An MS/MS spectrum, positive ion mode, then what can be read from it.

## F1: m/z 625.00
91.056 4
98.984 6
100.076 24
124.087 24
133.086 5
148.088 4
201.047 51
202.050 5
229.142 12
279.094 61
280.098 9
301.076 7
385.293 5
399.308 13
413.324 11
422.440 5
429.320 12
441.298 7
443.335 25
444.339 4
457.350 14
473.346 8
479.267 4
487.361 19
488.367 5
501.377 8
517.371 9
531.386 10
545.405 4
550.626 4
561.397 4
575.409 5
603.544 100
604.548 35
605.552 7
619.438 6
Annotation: Reads as siloxane background ion. This scan alone may not settle the call. Retention 14.5 min.

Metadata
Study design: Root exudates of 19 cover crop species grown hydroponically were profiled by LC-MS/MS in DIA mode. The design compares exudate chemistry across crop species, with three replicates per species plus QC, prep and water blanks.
Method: UPLC T3 column, positive mode, Q-TOF DIA
Run type: pooled QC
Project: CoverCrop RootExudates LCMS/MS DIA
MassIVE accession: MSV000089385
